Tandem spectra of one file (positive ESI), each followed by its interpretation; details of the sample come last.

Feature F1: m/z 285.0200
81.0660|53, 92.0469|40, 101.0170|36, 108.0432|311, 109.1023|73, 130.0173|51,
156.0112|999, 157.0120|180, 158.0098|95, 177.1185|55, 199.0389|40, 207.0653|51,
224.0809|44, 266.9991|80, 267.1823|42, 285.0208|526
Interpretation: [M+H]+ of C10H9ClN4O2S, probably Sulfachloropyridazine, Nc1ccc(S(=O)(=O)Nc2ccc(Cl)nn2)cc1. (p = 0.88). Retention time: 2.2 min.
Possible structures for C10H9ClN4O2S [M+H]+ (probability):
Sulfachloropyridazine, Nc1ccc(S(=O)(=O)Nc2ccc(Cl)nn2)cc1 0.88
Sulfaclozine, Nc1ccc(S(=O)(=O)Nc2cncc(Cl)n2)cc1 0.04
not listed 0.08
Annotated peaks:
m/z 285.0208 precursor
m/z 158.0098 C5H5ClN3O+
m/z 156.0112 C6H6NO2S+ (piece *S(=O)(=O)c1ccc(N)cc1)
m/z 108.0432 C6H6NO+

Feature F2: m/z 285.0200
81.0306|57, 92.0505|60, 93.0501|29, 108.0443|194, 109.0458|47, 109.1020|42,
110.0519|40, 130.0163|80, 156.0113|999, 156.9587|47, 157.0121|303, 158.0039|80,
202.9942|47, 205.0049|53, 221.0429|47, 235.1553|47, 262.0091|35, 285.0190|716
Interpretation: Tentatively Sulfachloropyridazine, Nc1ccc(S(=O)(=O)Nc2ccc(Cl)nn2)cc1 (C10H9ClN4O2S, [M+H]+). Likely class: Benzene and substituted derivatives. This scan alone may not settle the call. (p = 0.54). Retention time: 2.2 min.
Possible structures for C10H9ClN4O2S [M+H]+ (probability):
Sulfachloropyridazine, Nc1ccc(S(=O)(=O)Nc2ccc(Cl)nn2)cc1 0.54
Sulfaclozine, Nc1ccc(S(=O)(=O)Nc2cncc(Cl)n2)cc1 0.31
sulfachlorpyrazine, Nc1ccc(S(=O)(=O)Nc2cnc(Cl)cn2)cc1 0.03
not listed 0.12
Annotated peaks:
m/z 285.0190 precursor
m/z 205.0049 C9H5N2O2S+
m/z 156.0113 C6H6NO2S+
m/z 130.0163 C4H5ClN3+
m/z 108.0443 C6H6NO+

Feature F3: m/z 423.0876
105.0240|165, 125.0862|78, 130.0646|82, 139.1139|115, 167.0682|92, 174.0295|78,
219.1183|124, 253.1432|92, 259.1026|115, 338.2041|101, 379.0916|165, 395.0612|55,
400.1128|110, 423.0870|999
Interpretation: Tentative composition C17H20NaO11+. This scan alone may not settle the call. Retention time: 2.2 min.

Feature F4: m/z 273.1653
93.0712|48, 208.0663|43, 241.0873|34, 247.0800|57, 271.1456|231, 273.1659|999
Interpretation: Tentative composition C12H26NaO5+. This ion alone may not settle the call. Retention time: 2.3 min.

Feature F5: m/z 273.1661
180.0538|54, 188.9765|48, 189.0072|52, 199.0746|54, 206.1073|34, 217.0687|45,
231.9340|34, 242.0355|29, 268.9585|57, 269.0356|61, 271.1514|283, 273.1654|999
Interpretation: Ion formula C12H26NaO5+; adduct and structure open. This ion alone may not settle the call. Retention time: 2.3 min.

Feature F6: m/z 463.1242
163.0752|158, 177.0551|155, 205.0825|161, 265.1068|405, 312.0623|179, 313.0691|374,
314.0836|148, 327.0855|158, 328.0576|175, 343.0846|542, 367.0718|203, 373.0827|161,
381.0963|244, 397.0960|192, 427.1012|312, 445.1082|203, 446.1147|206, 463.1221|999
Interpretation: Ion formula C22H23O11+; adduct and structure open. This scan alone may not settle the call. Retention time: 2.3 min.

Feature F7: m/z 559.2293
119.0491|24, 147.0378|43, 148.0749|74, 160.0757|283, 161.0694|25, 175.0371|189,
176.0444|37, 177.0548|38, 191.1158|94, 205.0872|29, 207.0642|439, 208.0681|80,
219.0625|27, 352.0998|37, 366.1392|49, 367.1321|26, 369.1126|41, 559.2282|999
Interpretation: Ion C28H35N2O10+, likely [M+H]+ of C28H34N2O10; structure open. (p = 0.77). Retention time: 2.4 min.
Possible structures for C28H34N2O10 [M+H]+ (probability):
CNCCc1c[nH]c2ccc(OC3OC(COC(=O)C=Cc4cc(OC)c(O)c(OC)c4)C(O)C(O)C3O)cc12 (in silico) 0.16
not listed 0.84
Annotated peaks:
m/z 559.2282 precursor
m/z 366.1392 C14H24NO10+
m/z 352.0998 C16H18NO8+
m/z 207.0642 C11H11O4+
m/z 191.1158 C11H15N2O+
m/z 177.0548 C10H9O3+
m/z 175.0371 C10H7O3+
m/z 161.0694 C9H9N2O+
m/z 160.0757 C10H10NO+
m/z 148.0749 C9H10NO+
m/z 119.0491 C8H7O+

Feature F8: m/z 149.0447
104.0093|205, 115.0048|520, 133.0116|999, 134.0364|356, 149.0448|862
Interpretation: Tentative composition C5H9O5+. This scan alone may not settle the call. (p = 0.72). Retention time: 2.4 min.
Possible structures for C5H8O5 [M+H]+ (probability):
Ribono-1,4-lactone, O=C1OC(CO)C(O)C1O 0.11
not listed 0.89
Annotated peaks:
m/z 149.0448 precursor
m/z 133.0116 C4H5O5+

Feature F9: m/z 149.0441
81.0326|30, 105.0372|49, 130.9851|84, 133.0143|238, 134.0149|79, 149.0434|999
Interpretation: Tentative composition C5H9O5+. This scan alone may not settle the call. Retention time: 2.4 min.

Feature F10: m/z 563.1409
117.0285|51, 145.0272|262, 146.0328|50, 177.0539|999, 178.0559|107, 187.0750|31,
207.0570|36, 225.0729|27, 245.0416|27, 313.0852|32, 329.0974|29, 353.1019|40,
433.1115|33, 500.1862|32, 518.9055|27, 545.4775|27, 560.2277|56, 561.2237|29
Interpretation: Tentative composition C26H27O14+. This scan alone may not settle the call. (p = 0.65). Retention time: 2.4 min.
Annotated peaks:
m/z 177.0539 C10H9O3+
m/z 145.0272 C9H5O2+

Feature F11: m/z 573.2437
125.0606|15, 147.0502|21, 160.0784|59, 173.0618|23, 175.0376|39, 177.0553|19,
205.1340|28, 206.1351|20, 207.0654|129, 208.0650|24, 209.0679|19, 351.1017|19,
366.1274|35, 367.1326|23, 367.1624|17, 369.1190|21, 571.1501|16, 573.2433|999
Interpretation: Tentative composition C29H37N2O10+. This scan alone may not settle the call. (p = 0.73). Retention time: 2.4 min.
Annotated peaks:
m/z 367.1624 C21H23N2O4+
m/z 367.1326 C13H23N2O10+
m/z 351.1017 C12H19N2O10+
m/z 207.0654 C11H11O4+
m/z 205.1340 C12H17N2O+
m/z 177.0553 C13H7N+•
m/z 175.0376 C10H7O3+

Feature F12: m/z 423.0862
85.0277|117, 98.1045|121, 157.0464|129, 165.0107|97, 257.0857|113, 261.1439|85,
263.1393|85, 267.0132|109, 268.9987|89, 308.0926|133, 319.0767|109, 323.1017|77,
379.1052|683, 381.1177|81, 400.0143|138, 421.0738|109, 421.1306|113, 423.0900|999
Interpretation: Tentative composition C17H20NaO11+. This scan alone may not settle the call. Retention time: 2.4 min.

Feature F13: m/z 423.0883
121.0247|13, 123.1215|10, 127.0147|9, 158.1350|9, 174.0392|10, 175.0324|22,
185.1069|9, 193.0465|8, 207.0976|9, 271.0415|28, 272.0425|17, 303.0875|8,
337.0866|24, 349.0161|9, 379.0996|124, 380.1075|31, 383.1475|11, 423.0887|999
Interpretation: Ion C17H20NaO11+, likely [M+Na]+ of C17H20O11; structure open. (p = 0.74). Retention time: 2.5 min.
Annotated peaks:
m/z 423.0887 precursor
m/z 379.0996 C16H20NaO9+
m/z 349.0161 C13H10NaO10+
m/z 337.0866 C14H18NaO8+
m/z 271.0415 C9H12NaO8+
m/z 207.0976 C10H16NaO3+
m/z 193.0465 C8H10NaO4+
m/z 127.0147 C7H4NaO+
m/z 121.0247 C5H6NaO2+

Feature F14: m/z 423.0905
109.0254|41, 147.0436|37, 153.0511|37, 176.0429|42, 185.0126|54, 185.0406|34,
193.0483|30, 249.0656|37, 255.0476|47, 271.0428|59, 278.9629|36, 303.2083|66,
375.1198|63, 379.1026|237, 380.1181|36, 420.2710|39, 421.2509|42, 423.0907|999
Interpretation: Tentative composition C17H20NaO11+. This scan alone may not settle the call. Retention time: 2.5 min.

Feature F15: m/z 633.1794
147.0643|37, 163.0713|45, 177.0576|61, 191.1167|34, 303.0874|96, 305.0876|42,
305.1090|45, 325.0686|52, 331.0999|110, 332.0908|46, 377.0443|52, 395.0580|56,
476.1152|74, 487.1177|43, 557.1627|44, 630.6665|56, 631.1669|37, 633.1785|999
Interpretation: Ion formula C28H34NaO15+; adduct and structure open. This scan alone may not settle the call. Retention time: 2.5 min.

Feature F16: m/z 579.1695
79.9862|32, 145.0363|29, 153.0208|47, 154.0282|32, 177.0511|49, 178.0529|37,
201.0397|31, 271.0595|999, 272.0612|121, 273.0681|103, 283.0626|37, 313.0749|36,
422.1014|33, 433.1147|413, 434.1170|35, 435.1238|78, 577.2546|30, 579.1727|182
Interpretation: [M+H]+ of C27H30O14; a weak lead is Isorhoifolin, CC1OC(OCC2OC(Oc3cc(O)c4c(=O)cc(-c5ccc(O)cc5)oc4c3)C(O)C(O)C2O)C(O)C(O)C1O or something close to it. (p = 0.65). Retention time: 2.5 min.
Possible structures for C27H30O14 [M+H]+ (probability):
Isorhoifolin, CC1OC(OCC2OC(Oc3cc(O)c4c(=O)cc(-c5ccc(O)cc5)oc4c3)C(O)C(O)C2O)C(O)C(O)C1O 0.65
not listed 0.35
Annotated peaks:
m/z 579.1727 precursor
m/z 435.1238 C21H23O10+
m/z 271.0595 C15H11O5+

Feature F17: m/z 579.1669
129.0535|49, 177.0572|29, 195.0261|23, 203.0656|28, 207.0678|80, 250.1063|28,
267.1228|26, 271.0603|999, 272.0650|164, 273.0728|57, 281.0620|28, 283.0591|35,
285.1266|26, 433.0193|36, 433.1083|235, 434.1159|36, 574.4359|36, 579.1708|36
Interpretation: [M+H]+ of C27H30O14; a weak lead is Isorhoifolin, CC1OC(OCC2OC(Oc3cc(O)c4c(=O)cc(-c5ccc(O)cc5)oc4c3)C(O)C(O)C2O)C(O)C(O)C1O or something close to it. (p = 0.65). Retention time: 2.6 min.
Possible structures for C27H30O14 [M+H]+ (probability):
Isorhoifolin, CC1OC(OCC2OC(Oc3cc(O)c4c(=O)cc(-c5ccc(O)cc5)oc4c3)C(O)C(O)C2O)C(O)C(O)C1O 0.65
not listed 0.35
Annotated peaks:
m/z 579.1708 precursor
m/z 433.1083 C21H21O10+
m/z 273.0728 C15H13O5+
m/z 271.0603 C15H11O5+
m/z 129.0535 C6H9O3+

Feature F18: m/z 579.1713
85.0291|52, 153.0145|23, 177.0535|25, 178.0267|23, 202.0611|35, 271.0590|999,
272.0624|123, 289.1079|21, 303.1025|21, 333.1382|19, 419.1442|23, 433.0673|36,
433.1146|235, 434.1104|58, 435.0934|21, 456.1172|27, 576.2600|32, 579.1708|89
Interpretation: [M+H]+ of C27H30O14; a weak lead is Isorhoifolin, CC1OC(OCC2OC(Oc3cc(O)c4c(=O)cc(-c5ccc(O)cc5)oc4c3)C(O)C(O)C2O)C(O)C(O)C1O or something close to it. (p = 0.65). Retention time: 2.6 min.
Possible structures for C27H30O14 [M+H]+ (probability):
Isorhoifolin, CC1OC(OCC2OC(Oc3cc(O)c4c(=O)cc(-c5ccc(O)cc5)oc4c3)C(O)C(O)C2O)C(O)C(O)C1O 0.65
not listed 0.35
Annotated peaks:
m/z 579.1708 precursor
m/z 271.0590 C15H11O5+
m/z 85.0291 C4H5O2+

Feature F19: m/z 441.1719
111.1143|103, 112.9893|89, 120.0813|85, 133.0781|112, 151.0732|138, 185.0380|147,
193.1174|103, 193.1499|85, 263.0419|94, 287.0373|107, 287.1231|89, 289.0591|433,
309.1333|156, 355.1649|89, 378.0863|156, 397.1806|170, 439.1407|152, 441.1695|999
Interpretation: Neutral losses: CO2 to 397.1806. Fragments with one fitting formula: 120.0813 C8H10N+. No confident formula. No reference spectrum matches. Retention time: 2.6 min.

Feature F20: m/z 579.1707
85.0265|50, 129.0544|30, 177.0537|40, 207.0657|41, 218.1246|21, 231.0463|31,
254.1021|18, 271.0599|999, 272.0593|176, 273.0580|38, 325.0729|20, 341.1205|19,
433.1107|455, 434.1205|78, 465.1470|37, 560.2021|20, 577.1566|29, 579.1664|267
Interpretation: [M+H]+ of C27H30O14; a weak lead is Isorhoifolin, CC1OC(OCC2OC(Oc3cc(O)c4c(=O)cc(-c5ccc(O)cc5)oc4c3)C(O)C(O)C2O)C(O)C(O)C1O or something close to it. (p = 0.66). Retention time: 2.6 min.
Possible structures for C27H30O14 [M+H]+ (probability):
Isorhoifolin, CC1OC(OCC2OC(Oc3cc(O)c4c(=O)cc(-c5ccc(O)cc5)oc4c3)C(O)C(O)C2O)C(O)C(O)C1O 0.66
not listed 0.34
Annotated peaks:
m/z 579.1664 precursor
m/z 433.1107 C21H21O10+
m/z 271.0599 C15H11O5+
m/z 207.0657 C11H11O4+

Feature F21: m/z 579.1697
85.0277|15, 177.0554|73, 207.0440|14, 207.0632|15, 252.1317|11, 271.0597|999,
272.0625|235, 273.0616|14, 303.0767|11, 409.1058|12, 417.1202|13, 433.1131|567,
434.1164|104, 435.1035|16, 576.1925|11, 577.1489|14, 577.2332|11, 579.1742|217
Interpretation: [M+H]+ of C27H30O14; a weak lead is Isorhoifolin, CC1OC(OCC2OC(Oc3cc(O)c4c(=O)cc(-c5ccc(O)cc5)oc4c3)C(O)C(O)C2O)C(O)C(O)C1O or something close to it. (p = 0.68). Retention time: 2.7 min.
Possible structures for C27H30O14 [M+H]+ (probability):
Isorhoifolin, CC1OC(OCC2OC(Oc3cc(O)c4c(=O)cc(-c5ccc(O)cc5)oc4c3)C(O)C(O)C2O)C(O)C(O)C1O 0.68
not listed 0.32
Annotated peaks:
m/z 579.1742 precursor
m/z 433.1131 C21H21O10+
m/z 271.0597 C15H11O5+

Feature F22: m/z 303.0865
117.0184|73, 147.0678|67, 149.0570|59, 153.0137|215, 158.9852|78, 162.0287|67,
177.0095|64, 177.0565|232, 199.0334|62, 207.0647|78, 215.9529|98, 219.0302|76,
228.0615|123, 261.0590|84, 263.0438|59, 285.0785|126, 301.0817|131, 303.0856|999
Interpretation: Tentative composition C16H15O6+. Possibly formed in the source. Retention time: 2.7 min.

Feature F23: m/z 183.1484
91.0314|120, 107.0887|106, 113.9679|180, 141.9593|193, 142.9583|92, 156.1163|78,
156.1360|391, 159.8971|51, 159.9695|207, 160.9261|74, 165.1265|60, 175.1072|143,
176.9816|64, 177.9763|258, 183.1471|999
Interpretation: Ion formula C10H19N2O+; adduct and structure open. This scan alone may not settle the call. Some main peaks are unassigned, so the spectrum may be mixed. Retention time: 2.9 min.

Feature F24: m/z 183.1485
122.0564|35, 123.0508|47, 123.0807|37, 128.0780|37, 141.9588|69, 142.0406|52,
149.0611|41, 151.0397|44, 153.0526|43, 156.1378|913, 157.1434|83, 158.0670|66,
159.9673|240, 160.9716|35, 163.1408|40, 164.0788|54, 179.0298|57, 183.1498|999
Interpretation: Ion C10H19N2O+, likely [M+H]+ of C10H18N2O; structure open. This scan alone may not settle the call. (p = 0.86). Retention time: 2.9 min.
Annotated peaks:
m/z 183.1498 precursor
m/z 156.1378 C9H18NO+
m/z 123.0807 C8H11O+

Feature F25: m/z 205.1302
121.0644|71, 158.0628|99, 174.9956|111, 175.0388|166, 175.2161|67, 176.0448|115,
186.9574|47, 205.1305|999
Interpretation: Tentative composition C10H18N2NaO+. This scan alone may not settle the call. Retention time: 2.9 min.

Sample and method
Organism or sample type: Citrus sinensis
Instrument: maXis 4G
Extract: ethanol (100%)
Material: leaf
Title: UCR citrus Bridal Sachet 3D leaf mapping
Keywords: citrus, orange, HLB, greening, leaf
